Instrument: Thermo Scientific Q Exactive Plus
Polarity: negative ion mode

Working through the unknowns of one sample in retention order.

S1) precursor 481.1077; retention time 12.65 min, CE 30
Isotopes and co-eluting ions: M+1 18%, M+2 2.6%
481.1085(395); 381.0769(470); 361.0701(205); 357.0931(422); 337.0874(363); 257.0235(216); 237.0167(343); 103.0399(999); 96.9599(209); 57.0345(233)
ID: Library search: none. Formula: undetermined.

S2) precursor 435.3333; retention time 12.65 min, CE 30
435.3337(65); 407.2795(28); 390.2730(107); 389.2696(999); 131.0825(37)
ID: Probably FA 18:2 amide of arginine, C24H44N4O3, as [M-H]-. (p = 0.72) The spectrum may be mixed.
Peaks:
- m/z 389.2696 C22H35N3O3-•
- m/z 435.3337 C24H43N4O3- (precursor)

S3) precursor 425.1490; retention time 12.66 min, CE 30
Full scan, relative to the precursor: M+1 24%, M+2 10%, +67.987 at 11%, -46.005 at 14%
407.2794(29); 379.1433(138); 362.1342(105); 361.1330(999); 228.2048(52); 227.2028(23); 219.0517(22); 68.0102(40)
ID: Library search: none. Formula candidates: C17H29O10S- (score 0.14, explains 56%). Precursor loses CH2O2 to 379.1433, CH2O2 + H2O to 361.1330.

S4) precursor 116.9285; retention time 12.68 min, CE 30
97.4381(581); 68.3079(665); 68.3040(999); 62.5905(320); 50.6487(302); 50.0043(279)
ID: Likely inorganic or metal-containing ion. This scan alone may not settle the call. (p = 0.78)

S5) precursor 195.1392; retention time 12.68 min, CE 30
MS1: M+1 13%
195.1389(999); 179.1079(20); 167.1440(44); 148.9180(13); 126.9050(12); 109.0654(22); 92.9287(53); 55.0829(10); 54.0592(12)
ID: Ion formula probably C12H19O2-. This scan alone may not settle the call.

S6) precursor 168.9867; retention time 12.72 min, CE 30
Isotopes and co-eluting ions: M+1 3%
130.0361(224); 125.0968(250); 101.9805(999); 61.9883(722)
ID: Likely inorganic or metal-containing ion. This scan alone may not settle the call. (p = 0.78)

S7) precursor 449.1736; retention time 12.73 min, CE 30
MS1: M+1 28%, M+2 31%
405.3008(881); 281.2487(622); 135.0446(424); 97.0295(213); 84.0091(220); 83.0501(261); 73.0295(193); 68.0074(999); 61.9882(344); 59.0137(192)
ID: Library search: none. Formula: undetermined.

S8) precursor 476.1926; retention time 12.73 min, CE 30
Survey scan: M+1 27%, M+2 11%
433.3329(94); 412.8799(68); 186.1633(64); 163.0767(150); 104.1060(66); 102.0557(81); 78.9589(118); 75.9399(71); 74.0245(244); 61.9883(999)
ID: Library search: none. Formula: undetermined.

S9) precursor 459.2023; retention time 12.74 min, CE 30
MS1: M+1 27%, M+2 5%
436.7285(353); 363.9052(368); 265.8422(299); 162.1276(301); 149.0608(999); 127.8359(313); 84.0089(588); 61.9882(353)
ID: Ion formula probably C25H31O8-.

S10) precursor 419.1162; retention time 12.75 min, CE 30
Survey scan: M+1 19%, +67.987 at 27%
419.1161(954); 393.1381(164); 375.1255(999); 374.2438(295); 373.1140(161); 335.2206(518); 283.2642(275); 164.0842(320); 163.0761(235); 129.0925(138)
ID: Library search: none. Formula: undetermined. Precursor loses CO2 to 375.1255.

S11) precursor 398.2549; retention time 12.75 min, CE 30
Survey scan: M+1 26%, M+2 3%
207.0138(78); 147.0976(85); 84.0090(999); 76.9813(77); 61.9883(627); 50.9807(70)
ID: Ion formula probably C21H36NO6-. (p = 0.51).
Peaks:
- m/z 84.0090 C3H2NO2-

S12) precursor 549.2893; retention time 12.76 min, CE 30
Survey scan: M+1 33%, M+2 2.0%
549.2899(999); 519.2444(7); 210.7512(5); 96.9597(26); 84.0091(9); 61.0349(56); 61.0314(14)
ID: Ion formula probably C30H45O7S-.

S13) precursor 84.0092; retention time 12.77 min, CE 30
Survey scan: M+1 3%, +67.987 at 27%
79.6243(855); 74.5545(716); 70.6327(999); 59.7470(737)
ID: Composition C3H2NO2-; not identified further. This scan alone may not settle the call. Some main peaks are unassigned, so the spectrum may be mixed.

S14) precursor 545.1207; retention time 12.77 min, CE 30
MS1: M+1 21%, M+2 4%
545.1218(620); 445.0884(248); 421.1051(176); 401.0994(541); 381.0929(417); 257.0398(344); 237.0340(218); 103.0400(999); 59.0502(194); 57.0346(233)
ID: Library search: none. Formula: undetermined.

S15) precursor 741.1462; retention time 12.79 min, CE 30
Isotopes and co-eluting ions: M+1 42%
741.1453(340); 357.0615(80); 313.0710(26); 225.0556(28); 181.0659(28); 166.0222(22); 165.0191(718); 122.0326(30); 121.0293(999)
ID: [M-H]- of C38H30O16; best candidate, uncertain: O=C(O)c1ccc(C(=O)OCCOC(=O)c2ccc(C(=O)OCCOC(=O)c3ccc(C(=O)OCCOC(=O)c4ccc(C(=O)O)cc4)cc3)cc2)cc1. (p = 0.56).
Possible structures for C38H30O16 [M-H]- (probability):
- 0.56 O=C(O)c1ccc(C(=O)OCCOC(=O)c2ccc(C(=O)OCCOC(=O)c3ccc(C(=O)OCCOC(=O)c4ccc(C(=O)O)cc4)cc3)cc2)cc1
- 0.03 O=C(O)c1cccc(C(=O)OCCOC(=O)c2cccc(C(=O)OCCOC(=O)c3cccc(C(=O)OCCOC(=O)c4cccc(C(=O)O)c4)c3)c2)c1 (in silico)
- 0.41 something else
Peaks:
- m/z 121.0293 C7H5O2-
- m/z 165.0191 C8H5O4-
- m/z 357.0615 C18H13O8-
- m/z 741.1453 C38H29O16- (precursor)

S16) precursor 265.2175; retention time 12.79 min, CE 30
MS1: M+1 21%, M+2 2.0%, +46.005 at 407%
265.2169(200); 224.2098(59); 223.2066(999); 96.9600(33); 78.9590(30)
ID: Ion formula probably C17H29O2-. (p = 0.87).
Peaks:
- m/z 223.2066 C15H27O- (loss of C2H2O)
- m/z 265.2169 C17H29O2- (precursor)

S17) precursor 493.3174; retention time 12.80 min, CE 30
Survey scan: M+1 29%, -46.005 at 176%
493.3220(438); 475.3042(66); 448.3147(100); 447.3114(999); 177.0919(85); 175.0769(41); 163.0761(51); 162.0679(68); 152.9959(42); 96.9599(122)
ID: Ion formula probably C28H45O7-. (p = 0.78).
Peaks:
- m/z 163.0761 C10H11O2-
- m/z 175.0769 C11H11O2-
- m/z 177.0919 C11H13O2-
- m/z 447.3114 C27H43O5- (loss of CH2O2)
- m/z 493.3220 C28H45O7- (precursor)

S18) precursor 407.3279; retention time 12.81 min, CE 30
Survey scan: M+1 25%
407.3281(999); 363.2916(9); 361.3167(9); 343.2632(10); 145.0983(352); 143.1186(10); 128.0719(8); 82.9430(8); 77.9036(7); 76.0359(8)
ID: C24H43N2O3-; most likely C24H44N2O3 as [M-H]-. No structure assigned. (p = 0.97).
Peaks:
- m/z 145.0983 C6H13N2O2-
- m/z 407.3281 C24H43N2O3- (precursor)

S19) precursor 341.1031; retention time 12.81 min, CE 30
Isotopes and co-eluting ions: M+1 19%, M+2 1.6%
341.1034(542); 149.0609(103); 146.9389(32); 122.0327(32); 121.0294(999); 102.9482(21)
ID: C19H17O6-; most likely C19H18O6 as [M-H]-. No structure assigned. (p = 0.85).
Peaks:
- m/z 121.0294 C7H5O2-
- m/z 149.0609 C9H9O2- (loss of C10H8O4)
- m/z 341.1034 C19H17O6- (precursor)

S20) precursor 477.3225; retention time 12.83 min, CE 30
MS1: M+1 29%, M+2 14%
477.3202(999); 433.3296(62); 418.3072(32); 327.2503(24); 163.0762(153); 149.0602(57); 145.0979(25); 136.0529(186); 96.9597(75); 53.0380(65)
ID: Ion formula probably C28H45O6-. (p = 0.71).
Peaks:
- m/z 136.0529 C8H8O2-•
- m/z 149.0602 C9H9O2-
- m/z 163.0762 C10H11O2-
- m/z 418.3072 C26H42O4-•
- m/z 477.3202 C28H45O6- (precursor)

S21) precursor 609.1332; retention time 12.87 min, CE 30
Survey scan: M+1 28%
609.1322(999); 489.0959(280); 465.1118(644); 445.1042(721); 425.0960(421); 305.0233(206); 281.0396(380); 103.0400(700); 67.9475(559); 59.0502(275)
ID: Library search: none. Formula: undetermined.

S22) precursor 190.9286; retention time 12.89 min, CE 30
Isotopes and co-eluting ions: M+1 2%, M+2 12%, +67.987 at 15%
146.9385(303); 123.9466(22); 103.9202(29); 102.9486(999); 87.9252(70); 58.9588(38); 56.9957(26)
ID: Likely inorganic or metal-containing ion. (p = 0.80)

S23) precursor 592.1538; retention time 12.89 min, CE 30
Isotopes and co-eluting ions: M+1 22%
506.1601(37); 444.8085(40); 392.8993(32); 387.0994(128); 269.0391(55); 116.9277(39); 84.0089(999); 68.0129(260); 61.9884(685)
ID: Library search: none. Formula: undetermined.

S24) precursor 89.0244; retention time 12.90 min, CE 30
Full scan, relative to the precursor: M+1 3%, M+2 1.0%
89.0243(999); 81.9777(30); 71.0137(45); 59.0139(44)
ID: C3H5O3-; most likely C3H6O3 as [M-H]-. No structure assigned. (p = 0.89).
Possible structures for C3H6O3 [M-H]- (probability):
- 0.27 2-(hydroxymethyl)oxiran-2-ol, OCC1(O)CO1
- 0.14 Glyceraldehyde, O=CC(O)CO
- 0.14 3-(hydroxymethyl)oxiran-2-ol, OCC1OC1O
- 0.06 Dihydroxyacetone, O=C(CO)CO
- 0.39 something else
Peaks:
- m/z 59.0139 C2H3O2- (loss of CH2O)
- m/z 71.0137 C3H3O2- (loss of H2O)
- m/z 89.0243 C3H5O3- (precursor)

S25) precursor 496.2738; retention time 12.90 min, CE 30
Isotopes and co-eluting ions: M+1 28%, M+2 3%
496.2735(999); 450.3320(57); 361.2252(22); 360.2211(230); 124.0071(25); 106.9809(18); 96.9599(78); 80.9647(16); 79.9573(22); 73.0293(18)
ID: Ion formula probably C26H42NO6S-. (p = 0.63).
Peaks:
- m/z 73.0293 C3H5O2-
- m/z 80.9647 HO3S-
- m/z 96.9599 HO4S-
- m/z 106.9809 C2H3O3S-
- m/z 124.0071 C2H6NO3S-
- m/z 360.2211 C18H34NO4S- (loss of C8H8O2)
- m/z 496.2735 C26H42NO6S- (precursor)

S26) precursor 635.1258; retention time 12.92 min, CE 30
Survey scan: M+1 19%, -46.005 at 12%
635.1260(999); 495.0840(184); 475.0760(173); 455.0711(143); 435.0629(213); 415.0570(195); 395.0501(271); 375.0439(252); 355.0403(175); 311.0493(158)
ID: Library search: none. Formula candidates: C36H22F3N2O4S- (score 0.23, explains 100%).

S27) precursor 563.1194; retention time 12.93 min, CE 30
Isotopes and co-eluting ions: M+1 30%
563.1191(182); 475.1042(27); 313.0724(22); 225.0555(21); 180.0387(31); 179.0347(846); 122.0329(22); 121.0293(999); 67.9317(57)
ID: C29H23O12-; most likely C29H24O12 as [M-H]-. No structure assigned. (p = 0.76).
Peaks:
- m/z 121.0293 C7H5O2-
- m/z 179.0347 C9H7O4-
- m/z 563.1191 C29H23O12- (precursor)

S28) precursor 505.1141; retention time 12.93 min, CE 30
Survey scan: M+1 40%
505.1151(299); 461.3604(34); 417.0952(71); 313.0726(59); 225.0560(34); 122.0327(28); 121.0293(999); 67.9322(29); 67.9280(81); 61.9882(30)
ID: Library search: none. Formula candidates: C19H25N2O12S- (score 0.14, explains 59%).

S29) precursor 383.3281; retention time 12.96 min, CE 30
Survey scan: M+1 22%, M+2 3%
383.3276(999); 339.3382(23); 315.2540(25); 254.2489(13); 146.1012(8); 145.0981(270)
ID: Tentatively 2-amino-6-(hexadecanoylamino)hexanoic acid, CCCCCCCCCCCCCCCC(=O)NCCCCC(N)C(=O)O or a related isomer (C22H44N2O3, [M-H]-). (p = 0.67).
Possible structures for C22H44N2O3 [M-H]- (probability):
- 0.67 2-amino-6-(hexadecanoylamino)hexanoic acid, CCCCCCCCCCCCCCCC(=O)NCCCCC(N)C(=O)O
- 0.05 Lys-C16:0, CCCCCCCCCCCCCCCC(=O)NC(CCCCN)C(=O)O
- 0.28 something else
Peaks:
- m/z 145.0981 C6H13N2O2-
- m/z 254.2489 C16H32NO- (loss of C6H11NO2)
- m/z 339.3382 C21H43N2O- (loss of CO2)
- m/z 383.3276 C22H43N2O3- (precursor)

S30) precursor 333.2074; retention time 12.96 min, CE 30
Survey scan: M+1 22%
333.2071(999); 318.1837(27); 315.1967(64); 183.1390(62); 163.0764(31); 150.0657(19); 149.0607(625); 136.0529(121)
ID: [M-H]- of C20H30O4; best candidate, uncertain: 7'-Carboxy-gamma-chromanol, Cc1c(O)cc2c(c1C)OC(C)(CCCC(C)CCC(=O)O)CC2. (p = 0.56).
Possible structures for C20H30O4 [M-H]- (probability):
- 0.56 7'-Carboxy-gamma-chromanol, Cc1c(O)cc2c(c1C)OC(C)(CCCC(C)CCC(=O)O)CC2
- 0.44 something else
Peaks:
- m/z 136.0529 C8H8O2-•
- m/z 149.0607 C9H9O2- (loss of C11H20O2)
- m/z 163.0764 C10H11O2- (loss of C10H18O2)
- m/z 183.1390 C11H19O2- (loss of C9H10O2)
- m/z 315.1967 C20H27O3- (loss of H2O)
- m/z 333.2071 C20H29O4- (precursor)
